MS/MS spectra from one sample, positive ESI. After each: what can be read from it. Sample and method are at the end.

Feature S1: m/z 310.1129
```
81.0335 (25.66) [C5H5O+];
84.0808 (100.00) [C5H10N+];
85.0285 (20.64) [C4H5O2+];
86.0966 (21.77) [C5H12N+];
97.0285 (21.34) [C5H5O2+];
110.0714 (19.30);
118.0863 (20.51) [C5H12NO2+];
129.1024 (24.54);
276.0900 (42.48);
294.0991 (26.03)
```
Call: Ion C11H20NO9+, likely [M+H]+ of C11H19NO9; structure open. Confidence 0.89. Observed at 19 s.
Ranked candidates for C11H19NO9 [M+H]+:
N-acetylneuraminate, CC(=O)NC1C(O)CC(O)(C(=O)O)OC1C(O)C(O)CO 0.11
Aceneuramic acid, CC(=O)NC(C(O)CC(=O)C(=O)O)C(O)C(O)C(O)CO 0.08
CC(=O)NC(C(O)C(O)CO)C1OC(O)(C(=O)O)CC1O 0.06
CC(=O)NC1C(O)CC(O)(C(=O)O)OC(C(O)CO)C1O 0.05
CC(=O)NC1CC(O)(C(=O)O)OC(C(O)C(O)CO)C1O 0.03
none of these 0.67

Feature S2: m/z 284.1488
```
105.0698 (23.45) [C8H9+];
124.0872 (13.00);
134.0967 (20.51) [C9H12N+];
142.0978 (14.42);
146.0604 (24.87) [C9H8NO+];
183.1131 (16.17);
188.0709 (100.00) [C11H10NO2+ (loss of C3H12O3)];
205.0974 (19.42);
266.1385 (59.96) [C14H20NO4+ (loss of H2O)];
266.1863 (50.78)
```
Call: Ion formula probably C14H22NO5+. Confidence 0.60. Observed at 42 s.

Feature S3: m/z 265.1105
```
58.0656 (18.04) [C3H8N+];
84.0809 (5.43) [C5H10N+];
86.0965 (7.73) [C5H12N+];
122.0714 (100.00) [C6H8N3+];
123.0748 (8.09);
144.0479 (25.46) [C6H10NOS+];
165.1024 (5.61) [C9H13N2O+];
166.0862 (5.21);
220.1180 (4.49);
248.0919 (5.16)
```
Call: Ion formula probably C12H17N4OS+. A better scan would help confirm this. Confidence 0.67. Observed at 35 s.

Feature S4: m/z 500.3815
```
57.0340 (10.59) [C3H5O+];
59.0496 (100.00) [C3H7O+];
91.8894 (6.88);
99.0807 (4.77) [C6H11O+];
115.0755 (6.67) [C6H11O2+];
117.0911 (33.74) [C6H13O2+];
175.1331 (8.64) [C9H19O3+];
233.1750 (7.52) [C12H25O4+];
287.7714 (4.23);
470.7522 (4.30)
```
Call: Likely PPG (8), CC(O)COC(C)COC(C)COC(C)COC(C)COC(C)COC(C)COC(C)CO (C24H50O9, [M+NH4]+). Likely class: Organooxygen compounds. Confidence 0.72. Observed at 241 s.
Ranked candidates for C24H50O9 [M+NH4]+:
PPG (8), CC(O)COC(C)COC(C)COC(C)COC(C)COC(C)COC(C)COC(C)CO 0.72
CC(O)COC(C)COC(C)COC(C)COCC(C)OCC(C)OCC(C)OCC(C)O 0.06
none of these 0.22

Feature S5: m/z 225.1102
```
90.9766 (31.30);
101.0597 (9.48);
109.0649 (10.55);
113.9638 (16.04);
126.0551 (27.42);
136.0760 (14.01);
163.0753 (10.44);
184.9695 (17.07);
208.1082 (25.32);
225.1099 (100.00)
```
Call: By mass alone: 101.0597 C5H9O2+. No formula scored well. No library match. Observed at 73 s.

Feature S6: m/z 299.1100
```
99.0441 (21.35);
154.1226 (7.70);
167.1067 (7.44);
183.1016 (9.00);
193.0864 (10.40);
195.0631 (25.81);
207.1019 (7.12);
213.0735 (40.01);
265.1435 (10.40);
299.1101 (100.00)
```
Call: By mass alone: 99.0441 C5H7O2+. No formula scored well. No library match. Observed at 177 s.

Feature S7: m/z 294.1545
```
69.0338 (100.00) [C4H5O+];
70.0371 (4.52);
87.0441 (92.87) [C4H7O2+];
88.0475 (4.23);
105.0547 (26.44) [C4H9O3+];
155.0703 (22.47) [C8H11O3+];
173.0810 (21.07) [C8H13O4+];
191.0916 (14.18) [C8H15O5+];
259.1175 (4.24) [C12H19O6+ (loss of H2O + NH3)]
```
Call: Likely 3R-[3R-(3R-Hydroxybutyryloxy)-butyryloxy)buteric acid, CC(O)CC(=O)OC(C)CC(=O)OC(C)CC(=O)O (C12H20O7, [M+NH4]+). Confidence 0.71. Observed at 176 s.
Ranked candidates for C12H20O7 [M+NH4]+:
3R-[3R-(3R-Hydroxybutyryloxy)-butyryloxy)buteric acid, CC(O)CC(=O)OC(C)CC(=O)OC(C)CC(=O)O 0.71
2-[3-(4-hydroxybutanoyloxy)butanoyloxy]butanoic acid, CCC(OC(=O)CC(C)OC(=O)CCCO)C(=O)O 0.04
none of these 0.25

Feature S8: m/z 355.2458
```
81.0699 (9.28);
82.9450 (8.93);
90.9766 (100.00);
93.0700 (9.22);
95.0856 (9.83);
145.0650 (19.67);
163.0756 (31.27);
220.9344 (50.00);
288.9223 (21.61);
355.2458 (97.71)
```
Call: By mass alone: 95.0856 C7H11+, 93.0700 C7H9+, 81.0699 C6H9+. No formula scored well. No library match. Observed at 241 s.

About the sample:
Source: Homo sapiens
Acquired on: Q Exactive
Sample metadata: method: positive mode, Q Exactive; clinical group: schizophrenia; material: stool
Dataset: Schizophrenia and aging study
